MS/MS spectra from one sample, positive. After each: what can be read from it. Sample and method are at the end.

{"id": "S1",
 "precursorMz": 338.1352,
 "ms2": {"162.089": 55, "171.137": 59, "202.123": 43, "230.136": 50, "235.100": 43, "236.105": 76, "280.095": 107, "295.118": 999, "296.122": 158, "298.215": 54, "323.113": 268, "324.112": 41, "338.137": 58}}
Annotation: Ion formula probably C18H21NNaO4+. Eluted at 5.9 min.
Assigned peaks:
- m/z 338.137 C18H21NNaO4+ (precursor)
- m/z 236.105 C14H15NNaO+
- m/z 162.089 C8H13NNaO+

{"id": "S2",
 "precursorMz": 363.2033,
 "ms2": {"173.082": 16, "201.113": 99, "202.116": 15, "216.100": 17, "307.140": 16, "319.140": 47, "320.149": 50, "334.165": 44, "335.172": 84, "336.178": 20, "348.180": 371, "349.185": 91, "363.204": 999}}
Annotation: Ion formula probably C21H28N2NaO2+. Eluted at 6.0 min.
Assigned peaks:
- m/z 363.204 C21H28N2NaO2+ (precursor)
- m/z 335.172 C19H24N2NaO2+ (C2H4 lost)
- m/z 319.140 C18H20N2NaO2+ (C3H8 lost)
- m/z 307.140 C17H20N2NaO2+ (C4H8 lost)
- m/z 216.100 C11H15NNaO2+

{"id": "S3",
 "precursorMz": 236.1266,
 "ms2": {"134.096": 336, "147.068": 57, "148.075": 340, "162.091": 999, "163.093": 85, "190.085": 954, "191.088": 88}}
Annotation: Ion formula probably C13H18NO3+. Eluted at 6.0 min.
Assigned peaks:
- m/z 162.091 C10H12NO+ (C3H6O2 lost)
- m/z 148.075 C9H10NO+ (C4H8O2 lost)
- m/z 134.096 C9H12N+

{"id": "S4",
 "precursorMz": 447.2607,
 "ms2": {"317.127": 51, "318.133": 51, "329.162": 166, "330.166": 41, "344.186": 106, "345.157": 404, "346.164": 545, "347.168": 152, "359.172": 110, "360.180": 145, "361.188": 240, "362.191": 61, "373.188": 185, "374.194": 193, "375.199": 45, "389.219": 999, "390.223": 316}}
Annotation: Formula candidates: C22H39O9+ (92% of fragment height). Top candidate: [M+H]+ of C22H38O9. If C22H39O9+: peaks explained: 389.219 C19H33O8+, 373.188 C18H29O8+, 361.188 C17H29O8+, 359.172 C17H27O8+, 345.157 C16H25O8+, 329.162 C16H25O7+, 317.127 C14H21O8+. Eluted at 6.0 min.

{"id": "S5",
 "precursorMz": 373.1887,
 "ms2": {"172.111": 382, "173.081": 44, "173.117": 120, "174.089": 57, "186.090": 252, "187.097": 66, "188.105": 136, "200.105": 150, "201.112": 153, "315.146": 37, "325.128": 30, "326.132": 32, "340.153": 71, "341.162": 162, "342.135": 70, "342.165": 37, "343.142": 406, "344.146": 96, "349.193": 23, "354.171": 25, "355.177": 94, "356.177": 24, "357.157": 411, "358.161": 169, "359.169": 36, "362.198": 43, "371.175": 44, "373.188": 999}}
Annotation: Formula candidates: C18H29O8+ (94% of fragment height); C19H25N4O4+ (91% of fragment height). Precursor loses H2O to 355.177, CH4O to 341.162. Eluted at 6.0 min.

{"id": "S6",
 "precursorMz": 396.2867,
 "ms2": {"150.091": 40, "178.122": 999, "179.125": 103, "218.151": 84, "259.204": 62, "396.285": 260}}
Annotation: Likely formula C26H37NO2 ([M+H]+, ion C26H38NO2+). Eluted at 6.0 min.
Assigned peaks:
- m/z 178.122 C11H16NO+
- m/z 150.091 C9H12NO+

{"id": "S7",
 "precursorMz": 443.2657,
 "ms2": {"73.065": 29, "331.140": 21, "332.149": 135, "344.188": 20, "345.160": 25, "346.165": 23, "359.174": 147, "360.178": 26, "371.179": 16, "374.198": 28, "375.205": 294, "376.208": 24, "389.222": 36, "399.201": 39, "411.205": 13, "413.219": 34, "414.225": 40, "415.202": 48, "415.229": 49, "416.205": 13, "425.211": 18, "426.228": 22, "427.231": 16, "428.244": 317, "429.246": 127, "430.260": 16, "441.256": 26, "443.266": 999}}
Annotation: Formula candidates: C23H39O8+ (84% of fragment height). Precursor loses C5H8 to 375.205. Eluted at 6.1 min.

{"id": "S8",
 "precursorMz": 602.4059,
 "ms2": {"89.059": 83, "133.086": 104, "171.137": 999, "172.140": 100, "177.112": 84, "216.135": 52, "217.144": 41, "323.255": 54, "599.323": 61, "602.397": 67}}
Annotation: Formula candidates: C28H61NO10P+ (78% of fragment height). By mass alone: 89.059 C4H9O2+. Eluted at 6.1 min.

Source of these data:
Source given for the study: food metagenome
Mass spectrometer: maXis
Study design: Untargeted LC-MS/MS metabolomics of non-fermented liquid foods and beverages such as sauces, juices, milks and sodas, from the Global FoodOmics project. Samples are ethanol extracts of diverse food items, with blanks and a standard mix as controls.
Extract: ethanol
Method: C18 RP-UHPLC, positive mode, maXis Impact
Data set: GFOP - Food - Plate8 normalLQ
Keywords: Global FoodOmics, GFOP, food, beverage, liquid, metabolome
Accession: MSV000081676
